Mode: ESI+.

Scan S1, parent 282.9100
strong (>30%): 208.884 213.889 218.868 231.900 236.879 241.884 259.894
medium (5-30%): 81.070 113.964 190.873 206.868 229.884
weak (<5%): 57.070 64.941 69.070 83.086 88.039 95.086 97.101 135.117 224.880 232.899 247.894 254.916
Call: Reads as inorganic or metal-containing ion. tR 410 s.

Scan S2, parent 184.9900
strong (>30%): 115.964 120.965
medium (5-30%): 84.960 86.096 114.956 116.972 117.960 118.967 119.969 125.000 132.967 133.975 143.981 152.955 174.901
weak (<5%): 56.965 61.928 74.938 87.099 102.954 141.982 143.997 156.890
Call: Reads as inorganic or metal-containing ion. tR 411 s.

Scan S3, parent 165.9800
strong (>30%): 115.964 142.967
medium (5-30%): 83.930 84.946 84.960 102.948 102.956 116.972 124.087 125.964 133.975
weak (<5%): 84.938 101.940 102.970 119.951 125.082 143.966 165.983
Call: Reads as inorganic or metal-containing ion. tR 412 s.

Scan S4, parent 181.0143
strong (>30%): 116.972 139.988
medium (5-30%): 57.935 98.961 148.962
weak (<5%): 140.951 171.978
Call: Reads as inorganic or metal-containing ion. tR 415 s.

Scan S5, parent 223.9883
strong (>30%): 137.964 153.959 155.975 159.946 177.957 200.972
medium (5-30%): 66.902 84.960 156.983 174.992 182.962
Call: Reads as inorganic or metal-containing ion. tR 417 s.

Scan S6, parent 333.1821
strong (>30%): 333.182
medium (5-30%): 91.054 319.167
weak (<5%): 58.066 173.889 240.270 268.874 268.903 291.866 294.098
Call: C19H21N6+; most likely C19H20N6 as [M+H]+. No structure assigned. This scan alone may not settle the call. tR 419 s.
Annotated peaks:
58.066: C3H8N+
91.054: C7H7+
319.167: C18H19N6+
333.182: C19H21N6+ (precursor)

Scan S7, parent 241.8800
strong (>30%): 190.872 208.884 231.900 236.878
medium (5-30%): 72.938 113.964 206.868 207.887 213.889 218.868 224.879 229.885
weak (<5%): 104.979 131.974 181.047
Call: Reads as inorganic or metal-containing ion. tR 423 s.

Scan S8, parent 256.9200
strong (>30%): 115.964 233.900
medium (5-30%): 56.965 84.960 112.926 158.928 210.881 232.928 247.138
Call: Reads as inorganic or metal-containing ion. This scan alone may not settle the call. tR 426 s.

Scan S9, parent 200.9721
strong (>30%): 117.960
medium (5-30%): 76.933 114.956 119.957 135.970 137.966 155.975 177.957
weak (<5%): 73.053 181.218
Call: Reads as inorganic or metal-containing ion. tR 429 s.

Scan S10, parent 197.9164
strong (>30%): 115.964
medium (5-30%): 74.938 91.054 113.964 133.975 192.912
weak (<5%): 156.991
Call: Reads as inorganic or metal-containing ion. tR 431 s.

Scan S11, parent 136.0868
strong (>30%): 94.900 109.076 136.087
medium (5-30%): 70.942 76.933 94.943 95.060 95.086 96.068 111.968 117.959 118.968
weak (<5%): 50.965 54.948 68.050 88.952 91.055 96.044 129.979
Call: Composition C7H10N3+; not identified further. tR 433 s.

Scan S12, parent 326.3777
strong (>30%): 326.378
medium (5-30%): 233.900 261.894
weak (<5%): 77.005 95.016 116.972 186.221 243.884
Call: Ion formula probably C22H48N+. tR 438 s.

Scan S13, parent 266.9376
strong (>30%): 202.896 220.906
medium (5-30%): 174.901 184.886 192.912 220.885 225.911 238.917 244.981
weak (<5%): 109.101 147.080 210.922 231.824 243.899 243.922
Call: Reads as inorganic or metal-containing ion. tR 440 s.

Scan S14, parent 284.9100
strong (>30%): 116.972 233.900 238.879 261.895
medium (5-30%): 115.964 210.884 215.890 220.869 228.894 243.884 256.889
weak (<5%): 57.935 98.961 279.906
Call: Reads as inorganic or metal-containing ion. tR 440 s.

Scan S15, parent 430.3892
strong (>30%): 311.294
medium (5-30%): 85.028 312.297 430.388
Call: Ion formula probably C25H52NO4+. tR 442 s.
Ranked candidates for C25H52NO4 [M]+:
0.45 bis(2-hydroxyethyl)-methyl-(2-octadecanoyloxyethyl)azanium, CCCCCCCCCCCCCCCCCC(=O)OCC[N+](C)(CCO)CCO
0.55 none of these
Annotated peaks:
85.028: C4H5O2+
311.294: C20H39O2+
430.388: C25H52NO4+ (precursor)

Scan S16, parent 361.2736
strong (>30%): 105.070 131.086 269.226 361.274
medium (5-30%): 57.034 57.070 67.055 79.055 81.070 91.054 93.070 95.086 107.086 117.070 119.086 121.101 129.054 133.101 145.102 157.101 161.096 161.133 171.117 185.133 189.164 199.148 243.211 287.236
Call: Tentatively the lipid MG 20:4 (C23H38O4, [M+H-H2O]+). tR 443 s.
Annotated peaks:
57.034: C3H5O+
57.070: C4H9+
67.055: C5H7+
79.055: C6H7+
81.070: C6H9+
91.054: C7H7+
93.070: C7H9+
95.086: C7H11+
105.070: C8H9+
107.086: C8H11+
117.070: C9H9+
119.086: C9H11+
121.101: C9H13+
129.054: C6H9O3+
131.086: C10H11+
133.101: C10H13+
145.102: C11H13+
157.101: C12H13+
161.096: C11H13O+
161.133: C12H17+
171.117: C13H15+
185.133: C14H17+
189.164: C14H21+
199.148: C15H19+
243.211: C18H27+
269.226: C20H29+
361.274: C23H37O3+ (precursor)

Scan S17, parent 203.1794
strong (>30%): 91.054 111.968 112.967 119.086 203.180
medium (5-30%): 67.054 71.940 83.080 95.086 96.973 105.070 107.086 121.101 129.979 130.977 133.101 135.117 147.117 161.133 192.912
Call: Ion formula probably C15H23+. tR 443 s.

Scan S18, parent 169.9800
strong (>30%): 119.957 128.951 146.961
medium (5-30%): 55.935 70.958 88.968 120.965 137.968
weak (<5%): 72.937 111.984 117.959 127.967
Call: Reads as inorganic or metal-containing ion. tR 447 s.

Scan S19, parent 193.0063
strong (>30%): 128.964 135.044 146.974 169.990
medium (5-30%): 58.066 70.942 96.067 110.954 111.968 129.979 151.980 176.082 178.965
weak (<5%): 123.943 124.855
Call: Probably not a sample metabolite as such: iron adduct ion, FeC7H9N2O+. tR 453 s.

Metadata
Organism or sample type: Mus musculus
MS platform: Q Exactive
Preparation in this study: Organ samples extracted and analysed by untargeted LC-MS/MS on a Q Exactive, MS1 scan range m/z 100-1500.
Run details: sex: female
Project: ABX 3D Mouse Plates 22-28
Accession: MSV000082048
